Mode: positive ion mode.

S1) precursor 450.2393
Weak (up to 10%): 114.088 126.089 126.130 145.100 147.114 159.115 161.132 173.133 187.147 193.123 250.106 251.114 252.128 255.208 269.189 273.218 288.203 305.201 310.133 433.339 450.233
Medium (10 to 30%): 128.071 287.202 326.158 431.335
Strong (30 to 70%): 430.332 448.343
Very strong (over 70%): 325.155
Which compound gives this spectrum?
Small ions: 161.132 C12H17+, 128.071 C6H10NO2+. Observed at 3.6 min.

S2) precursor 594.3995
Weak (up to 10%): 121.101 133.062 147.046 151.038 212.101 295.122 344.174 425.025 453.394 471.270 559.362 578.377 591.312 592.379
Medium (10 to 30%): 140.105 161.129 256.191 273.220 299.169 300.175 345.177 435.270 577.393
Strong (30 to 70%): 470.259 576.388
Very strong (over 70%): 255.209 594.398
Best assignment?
Tentative composition C33H56NO8+. Observed at 3.6 min.

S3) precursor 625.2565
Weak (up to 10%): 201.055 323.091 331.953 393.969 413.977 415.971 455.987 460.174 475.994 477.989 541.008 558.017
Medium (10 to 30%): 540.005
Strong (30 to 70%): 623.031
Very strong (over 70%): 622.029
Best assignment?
Tentative composition C36H37N2O8+. Some main peaks are unassigned, so the spectrum may be mixed. Observed at 3.7 min.

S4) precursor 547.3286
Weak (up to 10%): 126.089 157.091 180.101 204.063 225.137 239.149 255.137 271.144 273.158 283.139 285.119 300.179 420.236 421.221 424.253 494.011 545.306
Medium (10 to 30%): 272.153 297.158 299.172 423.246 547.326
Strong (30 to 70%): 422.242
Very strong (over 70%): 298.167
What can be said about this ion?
Likely formula C32H42N4O4 ([M+H]+, ion C32H43N4O4+). This scan alone may not settle the call. Confidence 0.71. Observed at 3.8 min.

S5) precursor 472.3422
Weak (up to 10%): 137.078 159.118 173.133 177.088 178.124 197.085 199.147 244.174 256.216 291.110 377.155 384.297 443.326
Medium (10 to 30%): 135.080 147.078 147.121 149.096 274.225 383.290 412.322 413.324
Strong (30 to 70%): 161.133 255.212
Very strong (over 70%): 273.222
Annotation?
Composition C29H46NO4+; not identified further. This scan alone may not settle the call. Observed at 3.9 min.

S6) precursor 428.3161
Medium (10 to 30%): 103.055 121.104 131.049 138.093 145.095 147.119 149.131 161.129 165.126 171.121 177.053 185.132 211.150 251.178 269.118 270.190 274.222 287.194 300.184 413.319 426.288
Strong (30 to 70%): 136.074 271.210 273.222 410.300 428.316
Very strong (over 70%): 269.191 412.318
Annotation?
Tentative composition C27H42NO3+. Observed at 3.9 min.

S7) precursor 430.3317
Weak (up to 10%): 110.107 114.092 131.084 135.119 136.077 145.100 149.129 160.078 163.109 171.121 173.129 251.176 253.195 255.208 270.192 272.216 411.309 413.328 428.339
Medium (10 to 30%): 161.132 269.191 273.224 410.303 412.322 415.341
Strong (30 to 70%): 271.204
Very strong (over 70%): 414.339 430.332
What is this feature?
Composition C27H44NO3+; not identified further. This scan alone may not settle the call. Observed at 3.9 min.

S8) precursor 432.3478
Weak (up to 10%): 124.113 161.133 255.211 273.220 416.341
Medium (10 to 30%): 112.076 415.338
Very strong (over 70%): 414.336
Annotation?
[M+H]+ of C27H45NO3; a weak lead is CC1CNC2C(C)C3C(CC4C5CCC6CC(O)CCC6(C)C5CCC43C)OC2(O)C1 or something close to it. Likely class: Steroids and steroid derivatives. Confidence 0.51. Observed at 4.0 min.
Candidates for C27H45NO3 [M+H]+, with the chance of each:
CC1CNC2C(C)C3C(CC4C5CCC6CC(O)CCC6(C)C5CCC43C)OC2(O)C1 (24%)
CC1CNC2(CC1O)OC1CC3C4CCC5CC(O)CCC5(C)C4CCC3(C)C1C2C (6%)
Peimine, CC1CCC2N(C1)CC1C3CC4C(CC(O)C5CC(O)CCC54C)C3CCC1C2(C)O (3%)
none of these (67%)

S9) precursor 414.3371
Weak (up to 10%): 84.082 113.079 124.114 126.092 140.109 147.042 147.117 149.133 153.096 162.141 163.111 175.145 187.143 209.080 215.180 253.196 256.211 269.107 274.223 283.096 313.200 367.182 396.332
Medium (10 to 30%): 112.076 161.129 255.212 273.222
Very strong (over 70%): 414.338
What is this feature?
Composition C27H44NO2+; not identified further. This scan alone may not settle the call. Observed at 4.0 min.

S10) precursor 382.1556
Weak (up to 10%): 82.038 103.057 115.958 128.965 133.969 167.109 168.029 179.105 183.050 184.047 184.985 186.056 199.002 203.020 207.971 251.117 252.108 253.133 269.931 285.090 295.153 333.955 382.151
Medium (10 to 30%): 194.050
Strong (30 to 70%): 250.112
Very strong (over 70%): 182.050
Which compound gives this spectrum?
Likely CSc1nc(NCC=C(C)C)c2ncn(C3OC(CO)C(O)C3O)c2n1 (C16H23N5O4S, [M+H]+). Confidence 0.72. Observed at 4.0 min.
Candidates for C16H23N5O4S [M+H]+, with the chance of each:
CSc1nc(NCC=C(C)C)c2ncn(C3OC(CO)C(O)C3O)c2n1 (72%)
none of these (28%)

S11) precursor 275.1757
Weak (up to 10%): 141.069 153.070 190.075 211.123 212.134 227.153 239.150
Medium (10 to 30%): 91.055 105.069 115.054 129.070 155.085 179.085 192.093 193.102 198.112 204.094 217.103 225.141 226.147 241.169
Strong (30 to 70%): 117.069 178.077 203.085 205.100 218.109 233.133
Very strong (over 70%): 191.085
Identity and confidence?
Small ions: 155.085 C12H11+, 141.069 C11H9+, 129.070 C10H9+, 115.054 C9H7+, 105.069 C8H9+. Observed at 4.1 min.

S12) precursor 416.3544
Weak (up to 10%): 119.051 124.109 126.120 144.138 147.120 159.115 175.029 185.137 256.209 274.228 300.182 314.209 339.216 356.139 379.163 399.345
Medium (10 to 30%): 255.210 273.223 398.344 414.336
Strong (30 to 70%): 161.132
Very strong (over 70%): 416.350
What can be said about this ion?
Tentative composition C27H46NO2+. This scan alone may not settle the call. Observed at 4.1 min.

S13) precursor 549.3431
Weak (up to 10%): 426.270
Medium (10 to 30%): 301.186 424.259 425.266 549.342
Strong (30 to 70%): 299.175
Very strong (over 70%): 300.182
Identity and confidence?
Likely formula C32H44N4O4 ([M+H]+, ion C32H45N4O4+). Likely class: Tetrapyrroles and derivatives. This scan alone may not settle the call. Confidence 0.88. Observed at 4.1 min.

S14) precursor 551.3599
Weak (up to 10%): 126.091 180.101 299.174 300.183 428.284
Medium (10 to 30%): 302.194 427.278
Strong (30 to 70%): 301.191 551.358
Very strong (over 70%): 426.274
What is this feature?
Main product ions: 426.274 C25H36N3O3+, 301.191 C18H25N2O2+. Tentative composition C32H47N4O4+. Confidence 0.50. Observed at 4.2 min.

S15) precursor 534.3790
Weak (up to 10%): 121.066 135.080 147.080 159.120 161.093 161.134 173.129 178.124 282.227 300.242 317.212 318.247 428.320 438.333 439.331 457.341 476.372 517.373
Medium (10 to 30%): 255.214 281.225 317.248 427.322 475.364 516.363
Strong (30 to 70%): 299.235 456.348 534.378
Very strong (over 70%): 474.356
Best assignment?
Likely formula C31H51NO6 ([M+H]+, ion C31H52NO6+). Confidence 0.73. Observed at 4.2 min.

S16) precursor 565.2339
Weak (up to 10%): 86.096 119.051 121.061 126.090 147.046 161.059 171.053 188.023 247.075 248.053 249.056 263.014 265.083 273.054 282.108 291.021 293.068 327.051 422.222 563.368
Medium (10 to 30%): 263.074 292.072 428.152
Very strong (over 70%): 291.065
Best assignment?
[M+H]+ of C34H32N2O6; a weak lead is O=C(C=Cc1ccc2c(c1)C(C(=O)NCCc1ccc(O)cc1)C(c1ccc(O)cc1)O2)NCCc1ccc(O)cc1 or something close to it. Confidence 0.52. Observed at 4.2 min.
Candidates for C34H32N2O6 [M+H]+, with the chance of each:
O=C(C=Cc1ccc2c(c1)C(C(=O)NCCc1ccc(O)cc1)C(c1ccc(O)cc1)O2)NCCc1ccc(O)cc1 (40%)
none of these (60%)

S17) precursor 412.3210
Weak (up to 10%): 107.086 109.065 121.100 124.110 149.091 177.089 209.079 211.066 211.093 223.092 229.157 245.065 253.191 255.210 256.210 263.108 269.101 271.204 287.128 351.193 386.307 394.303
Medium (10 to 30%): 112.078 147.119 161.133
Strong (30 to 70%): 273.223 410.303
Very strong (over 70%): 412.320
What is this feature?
Peaks explained: 255.210 C19H27+, 109.065 C7H9O+. Composition C27H42NO2+; not identified further. Observed at 4.3 min.

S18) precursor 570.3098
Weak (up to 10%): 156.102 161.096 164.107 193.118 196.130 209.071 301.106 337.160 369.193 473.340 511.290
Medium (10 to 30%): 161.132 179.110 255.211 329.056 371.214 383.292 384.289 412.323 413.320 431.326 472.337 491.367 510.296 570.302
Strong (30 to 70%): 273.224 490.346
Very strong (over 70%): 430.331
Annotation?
Likely formula C29H47NO8S ([M+H]+, ion C29H48NO8S+). Likely class: Steroids and steroid derivatives. Confidence 0.90. Observed at 4.3 min.

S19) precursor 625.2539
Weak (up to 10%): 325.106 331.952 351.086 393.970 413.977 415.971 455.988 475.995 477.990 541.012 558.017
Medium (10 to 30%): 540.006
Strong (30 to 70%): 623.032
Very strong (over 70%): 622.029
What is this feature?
Tentative composition C36H37N2O8+. Some main peaks are unassigned, so the spectrum may be mixed. Observed at 4.4 min.

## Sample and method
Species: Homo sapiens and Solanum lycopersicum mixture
MS platform: maXis
Run details: serum percent: 0; material: mixture of human serum (NIST SRM 1950), human fecal extracts and tomato seedling extract; extract: 70/30 methanol/water, SPE Oasis HLB
Title: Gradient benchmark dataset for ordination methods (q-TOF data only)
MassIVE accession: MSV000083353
